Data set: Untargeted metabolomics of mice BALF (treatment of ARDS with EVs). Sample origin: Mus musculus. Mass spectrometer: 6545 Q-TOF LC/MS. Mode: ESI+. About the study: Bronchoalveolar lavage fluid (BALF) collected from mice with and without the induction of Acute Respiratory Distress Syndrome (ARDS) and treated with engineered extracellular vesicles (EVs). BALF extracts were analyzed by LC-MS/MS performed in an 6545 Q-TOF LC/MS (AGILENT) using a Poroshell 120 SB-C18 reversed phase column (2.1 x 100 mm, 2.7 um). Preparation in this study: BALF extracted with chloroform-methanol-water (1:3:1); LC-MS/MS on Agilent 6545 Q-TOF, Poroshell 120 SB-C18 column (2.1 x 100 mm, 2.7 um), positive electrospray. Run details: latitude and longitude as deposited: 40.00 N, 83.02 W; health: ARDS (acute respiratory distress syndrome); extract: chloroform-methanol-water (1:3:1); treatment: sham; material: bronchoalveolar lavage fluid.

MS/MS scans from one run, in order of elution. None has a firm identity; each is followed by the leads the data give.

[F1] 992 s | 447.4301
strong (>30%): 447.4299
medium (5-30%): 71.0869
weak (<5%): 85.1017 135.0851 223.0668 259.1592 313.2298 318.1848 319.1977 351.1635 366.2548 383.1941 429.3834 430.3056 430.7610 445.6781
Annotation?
Tentative composition C27H56N2NaO+. This ion alone may not settle the call.

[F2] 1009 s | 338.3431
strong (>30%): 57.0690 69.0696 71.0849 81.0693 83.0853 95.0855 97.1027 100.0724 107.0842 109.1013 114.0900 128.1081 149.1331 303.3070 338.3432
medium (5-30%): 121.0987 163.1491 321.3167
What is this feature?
A weak lead: FA 22:1 amide, C22H43NO, [M+H]+.

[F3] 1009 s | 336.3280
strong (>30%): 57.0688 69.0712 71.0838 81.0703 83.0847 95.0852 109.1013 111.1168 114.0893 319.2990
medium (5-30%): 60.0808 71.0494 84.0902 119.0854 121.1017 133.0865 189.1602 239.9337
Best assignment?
Ion formula C22H42NO+; adduct and structure open. (p = 0.96).
Fragment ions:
60.0808 C3H10N+
71.0494 C4H7O+
81.0703 C6H9+
83.0847 C6H11+
95.0852 C7H11+
109.1013 C8H13+
111.1168 C8H15+
119.0854 C9H11+
121.1017 C9H13+
319.2990 C22H39O+ (loss of NH3)

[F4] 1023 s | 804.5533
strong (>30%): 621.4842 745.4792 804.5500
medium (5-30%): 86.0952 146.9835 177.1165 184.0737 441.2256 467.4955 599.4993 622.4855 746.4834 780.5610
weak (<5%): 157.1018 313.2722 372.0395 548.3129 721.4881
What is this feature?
Ion formula C44H80NNaO8P+; adduct and structure open. Likely class: Glycerophospholipids. (p = 0.99).
Fragment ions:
146.9835 C4H4O4P+
157.1018 C12H13+
745.4792 C41H71NaO8P+ (loss of C3H9N)
804.5500 C44H80NNaO8P+ precursor

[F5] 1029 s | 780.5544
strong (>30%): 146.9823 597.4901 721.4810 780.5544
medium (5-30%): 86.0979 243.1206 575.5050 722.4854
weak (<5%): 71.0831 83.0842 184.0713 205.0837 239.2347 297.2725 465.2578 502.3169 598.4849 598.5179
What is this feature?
A weak lead: PC 34:2, C42H80NO8P, [M+Na]+. (p = 0.58).
Fragment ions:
146.9823 C2H5NaO4P+
205.0837 C10H14NaO3+
243.1206 C10H20NaO5+
597.4901 C39H65O4+ (loss of C3H15NNaO4P)
721.4810 C39H71NaO8P+ (loss of C3H9N)
780.5544 C42H80NNaO8P+ precursor

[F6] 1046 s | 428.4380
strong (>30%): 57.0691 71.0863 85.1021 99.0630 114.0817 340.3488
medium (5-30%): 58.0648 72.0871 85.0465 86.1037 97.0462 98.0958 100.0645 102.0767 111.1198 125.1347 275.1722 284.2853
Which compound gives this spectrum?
Unknown.

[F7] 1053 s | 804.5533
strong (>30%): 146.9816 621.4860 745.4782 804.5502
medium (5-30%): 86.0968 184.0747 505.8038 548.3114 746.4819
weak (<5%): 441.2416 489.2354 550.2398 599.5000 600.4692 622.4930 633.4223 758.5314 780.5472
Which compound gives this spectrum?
Ion C44H80NNaO8P+, likely [M+Na]+ of C44H80NO8P; structure open. Likely class: Glycerophospholipids. (p = 0.70).
Fragment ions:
86.0968 C5H12N+
146.9816 C2H5NaO4P+
184.0747 C5H15NO4P+
548.3114 C28H48NNaO6P+
599.5000 C37H68NaO4+
622.4930 C35H70NNaO4P+ (loss of C9H10O4)
745.4782 C41H71NaO8P+ (loss of C3H9N)
804.5502 C44H80NNaO8P+ precursor

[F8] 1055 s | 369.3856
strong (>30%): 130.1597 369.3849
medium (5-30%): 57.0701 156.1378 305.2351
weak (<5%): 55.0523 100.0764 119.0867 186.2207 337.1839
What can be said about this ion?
Ion C23H49N2O+, likely [M+H]+ of C23H48N2O; structure open. Likely class: Organic carbonic acids and derivatives. (p = 0.88).
Ranked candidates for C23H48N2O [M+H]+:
CCCCCCCCCCCCCCNC(=O)N(CCCC)CCCC (in silico): 0.14
not listed: 0.86
Fragment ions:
57.0701 C4H9+
100.0764 C5H10NO+
130.1597 C8H20N+
156.1378 C9H18NO+
369.3849 C23H49N2O+ precursor

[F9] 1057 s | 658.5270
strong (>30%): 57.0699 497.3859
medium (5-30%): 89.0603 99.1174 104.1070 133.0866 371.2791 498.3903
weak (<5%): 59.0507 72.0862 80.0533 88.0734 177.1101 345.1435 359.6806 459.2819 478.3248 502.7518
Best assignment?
Tentatively CCCCC(CC)C(=O)OCC(COC(=O)C(CC)CCCC)(COC(=O)C(CC)CCCC)COC(=O)C(CC)CCCC or a related isomer (C37H68O8, [M+NH4]+). Likely class: Carboxylic acids and derivatives. (p = 0.51).
Ranked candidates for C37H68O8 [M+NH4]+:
CCCCC(CC)C(=O)OCC(COC(=O)C(CC)CCCC)(COC(=O)C(CC)CCCC)COC(=O)C(CC)CCCC: 0.25
CCCC(CCC)C(=O)OCC(COC(=O)C(CCC)CCC)(COC(=O)C(CCC)CCC)COC(=O)C(CCC)CCC: 0.13
CC(C)C(C(=O)OCC(COC(=O)C(C(C)C)C(C)C)(COC(=O)C(C(C)C)C(C)C)COC(=O)C(C(C)C)C(C)C)C(C)C: 0.05
[3-octanoyloxy-2,2-bis(octanoyloxymethyl)propyl] octanoate, CCCCCCCC(=O)OCC(COC(=O)CCCCCCC)(COC(=O)CCCCCCC)COC(=O)CCCCCCC: 0.04
not listed: 0.53
Fragment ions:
57.0699 C4H9+
99.1174 C7H15+
371.2791 C21H39O5+
497.3859 C29H53O6+ (loss of C8H19NO2)

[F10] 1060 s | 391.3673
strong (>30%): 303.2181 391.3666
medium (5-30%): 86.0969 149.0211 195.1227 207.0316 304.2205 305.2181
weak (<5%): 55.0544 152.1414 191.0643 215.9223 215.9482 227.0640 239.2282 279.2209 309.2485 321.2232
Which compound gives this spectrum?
Ion formula C23H48N2NaO+; adduct and structure open. This ion alone may not settle the call.

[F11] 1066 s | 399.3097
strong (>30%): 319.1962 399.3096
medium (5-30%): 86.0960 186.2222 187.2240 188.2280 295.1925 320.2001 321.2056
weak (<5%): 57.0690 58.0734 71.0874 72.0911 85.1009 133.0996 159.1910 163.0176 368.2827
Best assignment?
No confident match or formula.

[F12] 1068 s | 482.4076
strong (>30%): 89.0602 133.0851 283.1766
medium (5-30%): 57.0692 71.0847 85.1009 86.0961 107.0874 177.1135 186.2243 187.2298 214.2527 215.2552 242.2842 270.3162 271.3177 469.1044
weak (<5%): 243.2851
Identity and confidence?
Ion C25H56NO7+, likely [M+NH4]+ of C25H52O7; structure open. Likely class: Organooxygen compounds. This scan alone may not settle the call. (p = 0.82).
Ranked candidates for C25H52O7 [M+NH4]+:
CCCCCCCCCCCCCOCCOCCOCCOCCOCCOCCO: 0.22
CCCCCCCCCCCC(C)OCCOCCOCCOCCOCCOCCO (in silico): 0.06
not listed: 0.72
Fragment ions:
57.0692 C4H9+
71.0847 C5H11+
85.1009 C6H13+
214.2527 C14H32N+
242.2842 C16H36N+
270.3162 C18H40N+
283.1766 C12H27O7+ (loss of C13H29N)

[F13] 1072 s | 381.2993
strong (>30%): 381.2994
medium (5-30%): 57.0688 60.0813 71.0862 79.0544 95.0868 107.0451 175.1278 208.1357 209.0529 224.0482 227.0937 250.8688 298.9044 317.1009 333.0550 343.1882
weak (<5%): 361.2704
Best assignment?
Ion formula C21H42NaO4+; adduct and structure open. This ion alone may not settle the call.

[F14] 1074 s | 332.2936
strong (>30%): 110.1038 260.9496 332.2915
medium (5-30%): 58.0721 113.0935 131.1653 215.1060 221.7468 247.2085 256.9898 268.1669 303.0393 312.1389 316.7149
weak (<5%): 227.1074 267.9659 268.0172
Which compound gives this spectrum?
Ion formula C20H39NNaO+; adduct and structure open. This ion alone may not settle the call. Much of the strong signal is not assigned to this ion.

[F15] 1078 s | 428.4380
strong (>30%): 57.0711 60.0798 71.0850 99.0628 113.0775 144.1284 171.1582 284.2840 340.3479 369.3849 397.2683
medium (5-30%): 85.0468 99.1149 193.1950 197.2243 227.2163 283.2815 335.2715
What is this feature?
No annotation.

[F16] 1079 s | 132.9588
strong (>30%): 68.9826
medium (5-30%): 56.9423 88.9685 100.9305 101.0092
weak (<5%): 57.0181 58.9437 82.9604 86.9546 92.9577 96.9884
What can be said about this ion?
Reads as inorganic or metal-containing ion. (p = 0.80)

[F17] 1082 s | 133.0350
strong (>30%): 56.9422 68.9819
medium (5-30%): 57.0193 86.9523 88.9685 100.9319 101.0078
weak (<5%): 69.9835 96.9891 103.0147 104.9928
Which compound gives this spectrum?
Likely magnesium adduct ion: MgC3H9O4+. (p = 0.74)

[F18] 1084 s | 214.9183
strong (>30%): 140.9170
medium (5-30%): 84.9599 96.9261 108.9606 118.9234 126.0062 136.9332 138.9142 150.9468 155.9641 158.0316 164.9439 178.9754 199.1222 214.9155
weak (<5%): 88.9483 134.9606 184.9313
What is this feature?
Reads as inorganic or metal-containing ion. (p = 0.65)

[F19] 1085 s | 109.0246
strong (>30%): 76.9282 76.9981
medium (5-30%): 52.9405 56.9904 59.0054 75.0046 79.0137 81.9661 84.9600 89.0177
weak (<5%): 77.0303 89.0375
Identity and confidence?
Neutral losses: HF to 89.0177, CH2O to 79.0137, CH4O to 76.9981.

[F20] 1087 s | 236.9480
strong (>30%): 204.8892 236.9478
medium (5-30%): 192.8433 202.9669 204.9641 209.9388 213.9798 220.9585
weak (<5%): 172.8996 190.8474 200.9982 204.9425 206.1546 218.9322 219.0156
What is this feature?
Reads as inorganic or metal-containing ion. (p = 0.65)

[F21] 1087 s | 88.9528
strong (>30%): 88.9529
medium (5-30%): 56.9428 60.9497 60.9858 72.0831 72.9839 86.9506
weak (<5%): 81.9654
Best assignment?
Reads as inorganic or metal-containing ion. (p = 0.80)

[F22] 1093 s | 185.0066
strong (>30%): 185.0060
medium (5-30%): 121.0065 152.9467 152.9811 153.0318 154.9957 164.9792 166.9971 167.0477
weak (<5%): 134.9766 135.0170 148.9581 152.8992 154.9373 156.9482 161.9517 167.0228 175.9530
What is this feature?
Tentative composition C5H6NaO6+. The call may need more than this one scan.

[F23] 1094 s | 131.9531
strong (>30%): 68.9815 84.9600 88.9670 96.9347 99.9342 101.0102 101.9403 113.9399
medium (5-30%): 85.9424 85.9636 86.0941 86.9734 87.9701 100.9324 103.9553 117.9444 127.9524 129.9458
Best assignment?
Reads as inorganic or metal-containing ion. (p = 0.80)

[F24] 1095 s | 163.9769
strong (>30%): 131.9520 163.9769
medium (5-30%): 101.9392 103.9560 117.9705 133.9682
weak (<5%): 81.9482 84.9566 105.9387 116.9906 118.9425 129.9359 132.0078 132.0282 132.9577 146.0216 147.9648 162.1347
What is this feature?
Reads as inorganic or metal-containing ion. This scan alone may not settle the call. (p = 0.78)

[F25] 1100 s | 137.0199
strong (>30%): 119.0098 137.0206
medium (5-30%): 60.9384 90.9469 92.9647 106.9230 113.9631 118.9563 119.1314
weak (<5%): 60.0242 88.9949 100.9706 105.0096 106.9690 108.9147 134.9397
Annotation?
Reads as inorganic or metal-containing ion. This scan alone may not settle the call. (p = 0.75)
